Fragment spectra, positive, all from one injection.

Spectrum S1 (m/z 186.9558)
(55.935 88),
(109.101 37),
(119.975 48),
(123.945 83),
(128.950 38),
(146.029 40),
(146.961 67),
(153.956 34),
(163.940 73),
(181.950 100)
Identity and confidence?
Reads as inorganic or metal-containing ion. Estimated probability 0.80. Observed at 520 s.

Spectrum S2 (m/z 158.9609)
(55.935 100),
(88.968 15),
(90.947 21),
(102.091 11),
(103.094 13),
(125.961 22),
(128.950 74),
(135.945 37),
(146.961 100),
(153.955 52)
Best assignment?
Reads as inorganic or metal-containing ion. Estimated probability 0.80. Observed at 521 s.

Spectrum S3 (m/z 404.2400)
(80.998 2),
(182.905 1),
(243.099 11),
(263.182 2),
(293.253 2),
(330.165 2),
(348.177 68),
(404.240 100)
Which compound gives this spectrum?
Ion formula probably C21H35NNaO5+. Estimated probability 0.51. Observed at 524 s.
Chance of each structure for C21H35NO5 [M+Na]+: CCC(=O)c1cn(C(CCC(OC)OC)CC(=O)OC(C)(C)C)cc1CC (0.12) | other (0.88)
Assigned peaks: m/z 404.240 precursor | m/z 348.177 C17H27NNaO5+ | m/z 243.099 C13H16NaO3+

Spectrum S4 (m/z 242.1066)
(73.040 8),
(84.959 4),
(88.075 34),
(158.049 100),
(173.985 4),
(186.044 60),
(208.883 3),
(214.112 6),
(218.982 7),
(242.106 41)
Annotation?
Mass differences fit C4H8 to 186.044. Observed at 526 s.

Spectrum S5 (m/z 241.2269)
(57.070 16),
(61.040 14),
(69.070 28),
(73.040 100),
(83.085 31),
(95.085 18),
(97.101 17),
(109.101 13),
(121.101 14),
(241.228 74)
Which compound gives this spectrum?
Ion formula probably C14H29N2O+. Estimated probability 0.76. Observed at 528 s.
Assigned peaks: m/z 241.228 precursor | m/z 121.101 C9H13+ | m/z 109.101 C8H13+ | m/z 97.101 C7H13+ | m/z 95.085 C7H11+ | m/z 83.085 C6H11+ | m/z 73.040 C2H5N2O+ | m/z 69.070 C5H9+ | m/z 57.070 C4H9+

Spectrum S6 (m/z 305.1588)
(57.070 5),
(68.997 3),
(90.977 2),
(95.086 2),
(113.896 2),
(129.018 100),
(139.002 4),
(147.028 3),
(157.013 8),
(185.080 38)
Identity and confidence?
[M+H]+ of C14H24O7; a weak lead is 5-butoxy-3-butoxycarbonyl-3-hydroxy-5-oxopentanoic acid, CCCCOC(=O)CC(O)(CC(=O)O)C(=O)OCCCC or something close to it. Likely class: Carboxylic acids and derivatives. Estimated probability 0.52. Observed at 528 s.
Chance of each structure for C14H24O7 [M+H]+: 5-butoxy-3-butoxycarbonyl-3-hydroxy-5-oxopentanoic acid, CCCCOC(=O)CC(O)(CC(=O)O)C(=O)OCCCC (0.19) | 1,3-Dibutyl citrate, CCCCOC(=O)CC(O)(CC(=O)OCCCC)C(=O)O (0.19) | CCCCOC(=O)CC(O)(CC(=O)OCC)C(=O)OCC (0.03) | other (0.59)
Assigned peaks: m/z 185.080 C9H13O4+ | m/z 157.013 C6H5O5+ | m/z 129.018 C5H5O4+ | m/z 57.070 C4H9+

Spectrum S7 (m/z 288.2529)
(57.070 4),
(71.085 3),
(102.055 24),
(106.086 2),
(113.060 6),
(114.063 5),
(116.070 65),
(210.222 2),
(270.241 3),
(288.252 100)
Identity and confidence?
[M+H]+ of C16H33NO3; probably 2-(dodecylamino)-3-hydroxybutanoic acid, CCCCCCCCCCCCNC(C(=O)O)C(C)O or a near isomer. Estimated probability 0.77. Observed at 537 s.
Chance of each structure for C16H33NO3 [M+H]+: 2-(dodecylamino)-3-hydroxybutanoic acid, CCCCCCCCCCCCNC(C(=O)O)C(C)O (0.34) | 3-[2-hydroxydodecyl(methyl)amino]propanoic acid, CCCCCCCCCCC(O)CN(C)CCC(=O)O (0.06) | other (0.60)
Assigned peaks: m/z 288.252 precursor | m/z 270.241 C16H32NO2+ | m/z 116.070 C5H10NO2+ | m/z 113.060 C6H9O2+ | m/z 102.055 C4H8NO2+ | m/z 71.085 C5H11+ | m/z 57.070 C4H9+

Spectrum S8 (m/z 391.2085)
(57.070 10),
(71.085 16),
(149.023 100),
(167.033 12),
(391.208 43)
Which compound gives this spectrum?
Tentative formulas, best first: C20H32NaO6+, score 0.29. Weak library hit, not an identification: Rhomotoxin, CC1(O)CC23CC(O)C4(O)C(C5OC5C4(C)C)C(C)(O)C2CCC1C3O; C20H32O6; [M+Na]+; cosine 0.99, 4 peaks. Observed at 543 s.

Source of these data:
Run details: method: laboratory 16; run type: blank
Study: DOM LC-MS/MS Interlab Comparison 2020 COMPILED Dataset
Keywords: Dissolved Organic Matter, interlab comparison
